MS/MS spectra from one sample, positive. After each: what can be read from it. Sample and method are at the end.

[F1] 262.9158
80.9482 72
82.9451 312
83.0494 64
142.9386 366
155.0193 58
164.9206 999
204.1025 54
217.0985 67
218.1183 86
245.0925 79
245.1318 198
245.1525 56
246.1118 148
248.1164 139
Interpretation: Reads as inorganic or metal-containing ion. This scan alone may not settle the call. tR 39 s.

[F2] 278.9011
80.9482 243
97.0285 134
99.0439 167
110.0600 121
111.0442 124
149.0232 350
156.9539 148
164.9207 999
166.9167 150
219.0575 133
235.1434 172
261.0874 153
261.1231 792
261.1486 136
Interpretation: Reads as inorganic or metal-containing ion. This scan alone may not settle the call. tR 39 s.

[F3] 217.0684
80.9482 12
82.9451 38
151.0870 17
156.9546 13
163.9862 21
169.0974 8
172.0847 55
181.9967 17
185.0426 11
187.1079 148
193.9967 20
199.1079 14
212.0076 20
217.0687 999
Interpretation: Reads as inorganic or metal-containing ion. This scan alone may not settle the call. tR 40 s.

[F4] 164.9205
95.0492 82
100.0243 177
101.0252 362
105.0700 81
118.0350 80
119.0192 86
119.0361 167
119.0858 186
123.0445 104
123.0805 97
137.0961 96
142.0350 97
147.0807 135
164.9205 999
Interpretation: No formula scored well. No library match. tR 40 s.

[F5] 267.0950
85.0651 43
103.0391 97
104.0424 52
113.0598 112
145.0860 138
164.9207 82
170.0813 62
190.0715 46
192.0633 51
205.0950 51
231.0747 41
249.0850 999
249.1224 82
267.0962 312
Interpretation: Ion formula probably C10H16N2NaO5+. tR 43 s.
Peaks:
  m/z 85.0651 C5H9O+ loss of C5H7N2NaO4
  m/z 103.0391 C4H7O3+ loss of C6H9N2NaO2
  m/z 113.0598 C6H9O2+ loss of C4H7N2NaO3
  m/z 145.0860 C7H13O3+ loss of C3H3N2NaO2
  m/z 170.0813 C8H12NO3+ loss of C2H4NNaO2
  m/z 190.0715 C7H12NO5+ loss of C3H4NNa
  m/z 192.0633 C8H11NNaO3+ loss of C2H5NO2
  m/z 205.0950 C9H14N2NaO2+ loss of CH2O3
  m/z 249.0850 C10H14N2NaO4+ loss of H2O
  m/z 267.0962 precursor
Chance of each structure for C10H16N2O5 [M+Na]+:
  Palythine, COC1=C(NCC(=O)O)CC(O)(CO)CC1=N (0.15)
  other (0.85)

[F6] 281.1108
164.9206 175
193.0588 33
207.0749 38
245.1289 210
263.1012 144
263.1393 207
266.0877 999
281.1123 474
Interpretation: Ion formula probably C11H18N2NaO5+. tR 43 s.
Peaks:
  m/z 263.1012 C11H16N2NaO4+ loss of H2O
  m/z 266.0877 C10H15N2NaO5+•
  m/z 281.1123 precursor
Chance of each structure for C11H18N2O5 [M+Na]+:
  COC1=C(N)CC(O)(CO)CC1=NC=C(O)CO (in silico) (0.16)
  other (0.84)

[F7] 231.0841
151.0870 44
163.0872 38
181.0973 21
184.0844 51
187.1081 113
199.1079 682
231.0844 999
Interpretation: Ion formula probably C8H16NaO6+. This scan alone may not settle the call. tR 44 s.

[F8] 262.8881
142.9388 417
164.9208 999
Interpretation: Reads as inorganic or metal-containing ion. This scan alone may not settle the call. tR 45 s.

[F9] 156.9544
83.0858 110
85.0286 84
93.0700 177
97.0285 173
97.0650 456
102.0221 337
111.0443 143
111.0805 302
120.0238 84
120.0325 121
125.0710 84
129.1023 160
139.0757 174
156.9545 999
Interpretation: No formula scored well. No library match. tR 45 s.

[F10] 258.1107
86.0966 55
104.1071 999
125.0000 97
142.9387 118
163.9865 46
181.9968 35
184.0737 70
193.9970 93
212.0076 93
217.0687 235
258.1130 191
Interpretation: Composition C8H21NO6P+; not identified further. This scan alone may not settle the call. tR 45 s.
Peaks:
  m/z 86.0966 C5H12N+ loss of C3H9O6P
  m/z 104.1071 C5H14NO+ loss of C3H7O5P
  m/z 125.0000 C2H6O4P+ loss of C6H15NO2
  m/z 184.0737 C5H15NO4P+ loss of C3H6O2
  m/z 258.1130 precursor

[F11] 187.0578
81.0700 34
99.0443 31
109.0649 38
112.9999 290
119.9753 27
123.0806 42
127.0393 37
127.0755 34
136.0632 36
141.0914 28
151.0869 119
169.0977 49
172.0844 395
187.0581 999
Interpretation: Ion formula probably C6H12NaO5+. tR 49 s.

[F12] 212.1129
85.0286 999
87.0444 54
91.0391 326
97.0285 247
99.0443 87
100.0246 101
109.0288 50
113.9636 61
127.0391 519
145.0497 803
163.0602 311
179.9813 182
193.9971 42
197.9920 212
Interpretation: Likely Methyl beta-galactoside, COC1OC(CO)C(O)C(O)C1O or a close isomer (C7H14O6, [M+NH4]+). Class: Organooxygen compounds. tR 50 s.
Peaks:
  m/z 85.0286 C4H5O2+ loss of C3H13NO4
  m/z 87.0444 C4H7O2+ loss of C3H11NO4
  m/z 91.0391 C3H7O3+ loss of C4H11NO3
  m/z 97.0285 C5H5O2+ loss of C2H13NO4
  m/z 99.0443 C5H7O2+ loss of C2H11NO4
  m/z 109.0288 C6H5O2+ loss of CH13NO4
  m/z 127.0391 C6H7O3+ loss of CH11NO3
  m/z 145.0497 C6H9O4+ loss of CH9NO2
  m/z 163.0602 C6H11O5+ loss of CH7NO
Chance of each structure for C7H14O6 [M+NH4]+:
  Methyl beta-galactoside, COC1OC(CO)C(O)C(O)C1O (0.18)
  other (0.82)

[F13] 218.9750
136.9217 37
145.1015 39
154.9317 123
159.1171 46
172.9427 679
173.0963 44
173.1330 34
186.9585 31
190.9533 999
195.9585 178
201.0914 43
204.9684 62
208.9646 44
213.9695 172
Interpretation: Reads as inorganic or metal-containing ion. tR 50 s.

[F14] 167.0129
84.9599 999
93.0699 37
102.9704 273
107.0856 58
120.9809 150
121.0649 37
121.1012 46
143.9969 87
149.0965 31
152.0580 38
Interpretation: Reads as inorganic or metal-containing ion. tR 51 s.

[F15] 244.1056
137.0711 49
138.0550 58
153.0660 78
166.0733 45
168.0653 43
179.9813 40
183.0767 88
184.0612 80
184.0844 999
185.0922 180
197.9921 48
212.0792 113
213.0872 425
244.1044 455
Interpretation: Precursor loses CH4O to 212.0792, C2H4O2 to 184.0844. Small ions: 153.0660 C7H9N2O2+, 138.0550 C7H8NO2+. No formula scored well. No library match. tR 55 s.

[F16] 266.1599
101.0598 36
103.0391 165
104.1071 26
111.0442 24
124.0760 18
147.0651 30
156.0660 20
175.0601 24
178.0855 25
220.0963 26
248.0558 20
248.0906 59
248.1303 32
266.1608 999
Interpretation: Ion formula probably C11H24NO6+. This spectrum alone may not be enough to confirm it. tR 59 s.
Peaks:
  m/z 101.0598 C5H9O2+ loss of C6H15NO4
  m/z 103.0391 C4H7O3+ loss of C7H17NO3
  m/z 111.0442 C6H7O2+ loss of C5H17NO4
  m/z 147.0651 C6H11O4+ loss of C5H13NO2
  m/z 178.0855 C10H12NO2+ loss of CH12O4
  m/z 266.1608 precursor

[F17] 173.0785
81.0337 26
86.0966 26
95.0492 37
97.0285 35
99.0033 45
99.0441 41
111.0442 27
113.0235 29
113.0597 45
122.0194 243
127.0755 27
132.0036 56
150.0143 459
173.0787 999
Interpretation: Ion formula probably C6H14NaO4+. tR 63 s.

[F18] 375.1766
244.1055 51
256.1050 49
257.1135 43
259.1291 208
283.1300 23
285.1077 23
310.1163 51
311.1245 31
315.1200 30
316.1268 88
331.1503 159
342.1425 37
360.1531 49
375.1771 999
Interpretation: Likely formula C16H26N2O8 ([M+H]+, ion C16H27N2O8+). tR 66 s.
Peaks:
  m/z 244.1055 C10H16N2O5+•
  m/z 256.1050 C11H16N2O5+•
  m/z 257.1135 C11H17N2O5+ loss of C5H10O3
  m/z 259.1291 C11H19N2O5+ loss of C5H8O3
  m/z 283.1300 C13H19N2O5+ loss of C3H8O3
  m/z 285.1077 C12H17N2O6+ loss of C4H10O2
  m/z 310.1163 C14H18N2O6+•
  m/z 311.1245 C14H19N2O6+ loss of C2H8O2
  m/z 316.1268 C13H20N2O7+•
  m/z 331.1503 C14H23N2O7+ loss of C2H4O
  m/z 342.1425 C15H22N2O7+•
  m/z 360.1531 C15H24N2O8+•
  m/z 375.1771 precursor

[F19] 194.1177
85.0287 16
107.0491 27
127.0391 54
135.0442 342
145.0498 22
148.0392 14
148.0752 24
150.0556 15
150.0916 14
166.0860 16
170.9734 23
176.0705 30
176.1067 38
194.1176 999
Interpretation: Likely formula C11H15NO2 ([M+H]+, ion C11H16NO2+). tR 66 s.
Peaks:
  m/z 85.0287 C4H5O2+ loss of C7H11N
  m/z 107.0491 C7H7O+ loss of C4H9NO
  m/z 135.0442 C8H7O2+ loss of C3H9N
  m/z 148.0752 C9H10NO+ loss of C2H6O
  m/z 150.0556 C8H8NO2+ loss of C3H8
  m/z 150.0916 C9H12NO+ loss of C2H4O
  m/z 166.0860 C9H12NO2+ loss of C2H4
  m/z 176.1067 C11H14NO+ loss of H2O
  m/z 194.1176 precursor
Chance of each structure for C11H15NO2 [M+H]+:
  2-phenyl-2-(propylamino)acetic acid, CCCNC(C(=O)O)c1ccccc1 (0.13)
  2-phenyl-2-(trimethylazaniumyl)acetate, C[N+](C)(C)C(C(=O)[O-])c1ccccc1 (0.07)
  other (0.80)

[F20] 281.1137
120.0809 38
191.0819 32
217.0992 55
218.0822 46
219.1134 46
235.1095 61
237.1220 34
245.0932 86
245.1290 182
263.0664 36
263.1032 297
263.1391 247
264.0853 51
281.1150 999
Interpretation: Composition C13H17N2O5+; not identified further. This scan alone may not settle the call. tR 68 s.

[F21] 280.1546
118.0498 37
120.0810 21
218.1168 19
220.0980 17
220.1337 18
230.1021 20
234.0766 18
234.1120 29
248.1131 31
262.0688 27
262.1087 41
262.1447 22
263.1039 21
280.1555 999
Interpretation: Ion formula probably C15H22NO4+. tR 69 s.
Peaks:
  m/z 118.0498 C4H8NO3+ loss of C11H14O
  m/z 120.0810 C8H10N+ loss of C7H12O4
  m/z 218.1168 C13H16NO2+ loss of C2H6O2
  m/z 220.1337 C13H18NO2+ loss of C2H4O2
  m/z 234.1120 C13H16NO3+ loss of C2H6O
  m/z 262.1447 C15H20NO3+ loss of H2O
  m/z 280.1555 precursor

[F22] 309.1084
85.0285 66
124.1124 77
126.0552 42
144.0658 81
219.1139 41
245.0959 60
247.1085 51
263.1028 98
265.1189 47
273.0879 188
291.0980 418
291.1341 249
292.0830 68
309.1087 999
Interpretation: Likely formula C14H16N2O6 ([M+H]+, ion C14H17N2O6+). tR 74 s.
Peaks:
  m/z 85.0285 C4H5O2+
  m/z 124.1124 C8H14N+ loss of C6H3NO6
  m/z 126.0552 C6H8NO2+ loss of C8H9NO4
  m/z 144.0658 C6H10NO3+ loss of C8H7NO3
  m/z 219.1139 C12H15N2O2+ loss of C2H2O4
  m/z 247.1085 C13H15N2O3+ loss of CH2O3
  m/z 263.1028 C13H15N2O4+ loss of CH2O2
  m/z 265.1189 C13H17N2O4+ loss of CO2
  m/z 273.0879 C14H13N2O4+ loss of 2 H2O
  m/z 291.0980 C14H15N2O5+ loss of H2O
  m/z 309.1087 precursor

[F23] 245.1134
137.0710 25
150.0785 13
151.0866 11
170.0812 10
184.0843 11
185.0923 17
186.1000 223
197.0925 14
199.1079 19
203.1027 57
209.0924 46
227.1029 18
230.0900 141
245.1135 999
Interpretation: Likely Palythine, COC1=C(NCC(=O)O)CC(O)(CO)CC1=N (C10H16N2O5, [M+H]+). tR 77 s.
Peaks:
  m/z 137.0710 C7H9N2O+ loss of C3H8O4
  m/z 151.0866 C8H11N2O+ loss of C2H6O4
  m/z 170.0812 C8H12NO3+ (piece *C1=C(OC)C(=N)CC(O)(CO)C1)
  m/z 185.0923 C8H13N2O3+ (piece *NC1=C(OC)C(=N)CC(O)(CO)C1)
  m/z 197.0925 C9H13N2O3+ loss of CH4O2
  m/z 199.1079 C9H15N2O3+ loss of CH2O2
  m/z 203.1027 C8H15N2O4+ loss of C2H2O
  m/z 209.0924 C10H13N2O3+ loss of 2 H2O
  m/z 227.1029 C10H15N2O4+ loss of H2O
  m/z 230.0900 C9H14N2O5+•
  m/z 245.1135 precursor
Chance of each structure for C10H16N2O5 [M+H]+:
  Palythine, COC1=C(NCC(=O)O)CC(O)(CO)CC1=N (0.78)
  other (0.22)

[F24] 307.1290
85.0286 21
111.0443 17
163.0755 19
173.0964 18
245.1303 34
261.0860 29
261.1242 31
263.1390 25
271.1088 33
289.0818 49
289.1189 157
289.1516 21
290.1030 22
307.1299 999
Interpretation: Ion formula probably C15H19N2O5+. tR 77 s.
Peaks:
  m/z 85.0286 C4H5O2+
  m/z 111.0443 C6H7O2+ loss of C9H12N2O3
  m/z 163.0755 C10H11O2+ loss of C5H8N2O3
  m/z 173.0964 C12H13O+ loss of C3H6N2O4
  m/z 261.1242 C14H17N2O3+ loss of CH2O2
  m/z 263.1390 C14H19N2O3+ loss of CO2
  m/z 271.1088 C15H15N2O3+ loss of 2 H2O
  m/z 289.1189 C15H17N2O4+ loss of H2O
  m/z 290.1030 C15H16NO5+ loss of NH3
  m/z 307.1299 precursor

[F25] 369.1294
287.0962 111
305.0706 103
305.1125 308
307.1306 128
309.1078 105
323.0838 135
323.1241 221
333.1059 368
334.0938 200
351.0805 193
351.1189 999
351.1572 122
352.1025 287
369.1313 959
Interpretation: Composition C16H21N2O8+; not identified further. This scan alone may not settle the call. tR 78 s.
Peaks:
  m/z 305.1125 C15H17N2O5+ loss of CH2O2 + H2O
  m/z 309.1078 C14H17N2O6+ loss of C2H4O2
  m/z 323.1241 C15H19N2O6+ loss of CH2O2
  m/z 351.1189 C16H19N2O7+ loss of H2O
  m/z 352.1025 C16H18NO8+ loss of NH3
  m/z 369.1313 precursor

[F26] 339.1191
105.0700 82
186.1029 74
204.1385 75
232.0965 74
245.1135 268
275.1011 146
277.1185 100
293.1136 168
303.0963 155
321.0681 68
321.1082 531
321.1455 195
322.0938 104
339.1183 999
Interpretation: Likely formula C15H18N2O7 ([M+H]+, ion C15H19N2O7+). tR 89 s.
Peaks:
  m/z 105.0700 C8H9+
  m/z 204.1385 C13H18NO+ loss of C2HNO6
  m/z 232.0965 C13H14NO3+ loss of C2H5NO4
  m/z 275.1011 C11H17NO7+•
  m/z 277.1185 C14H17N2O4+ loss of CH2O3
  m/z 293.1136 C14H17N2O5+ loss of CH2O2
  m/z 321.1082 C15H17N2O6+ loss of H2O
  m/z 339.1183 precursor

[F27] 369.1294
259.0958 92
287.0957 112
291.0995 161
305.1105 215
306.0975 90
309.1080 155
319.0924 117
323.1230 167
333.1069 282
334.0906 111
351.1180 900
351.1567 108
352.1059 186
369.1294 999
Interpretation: Composition C16H21N2O8+; not identified further. This scan alone may not settle the call. tR 99 s.
Peaks:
  m/z 259.0958 C15H15O4+ loss of CH6N2O4
  m/z 305.1105 C12H19NO8+•
  m/z 306.0975 C15H16NO6+ loss of CH5NO2
  m/z 309.1080 C14H17N2O6+ loss of C2H4O2
  m/z 319.0924 C15H15N2O6+ loss of CH6O2
  m/z 351.1180 C16H19N2O7+ loss of H2O
  m/z 369.1294 precursor

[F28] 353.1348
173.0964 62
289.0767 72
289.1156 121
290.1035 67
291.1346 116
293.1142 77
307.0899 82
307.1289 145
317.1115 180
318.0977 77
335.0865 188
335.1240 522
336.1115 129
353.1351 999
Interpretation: Ion formula probably C16H21N2O7+. tR 103 s.
Peaks:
  m/z 173.0964 C12H13O+ loss of C4H8N2O6
  m/z 289.1156 C12H19NO7+•
  m/z 290.1035 C15H16NO5+ loss of CH5NO2
  m/z 291.1346 C15H19N2O4+ loss of CH2O3
  m/z 293.1142 C14H17N2O5+ loss of C2H4O2
  m/z 307.1289 C15H19N2O5+ loss of CH2O2
  m/z 318.0977 C16H16NO6+ loss of H2O + NH3
  m/z 335.1240 C16H19N2O6+ loss of H2O
  m/z 353.1351 precursor

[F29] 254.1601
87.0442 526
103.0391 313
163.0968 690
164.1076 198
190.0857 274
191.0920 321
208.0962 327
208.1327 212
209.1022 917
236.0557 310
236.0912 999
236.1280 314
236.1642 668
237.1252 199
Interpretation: Likely formula C10H20O6 ([M+NH4]+, ion C10H24NO6+). tR 112 s.

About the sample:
Source given for the study: environmental samples
Acquired on: Q Exactive
Preparation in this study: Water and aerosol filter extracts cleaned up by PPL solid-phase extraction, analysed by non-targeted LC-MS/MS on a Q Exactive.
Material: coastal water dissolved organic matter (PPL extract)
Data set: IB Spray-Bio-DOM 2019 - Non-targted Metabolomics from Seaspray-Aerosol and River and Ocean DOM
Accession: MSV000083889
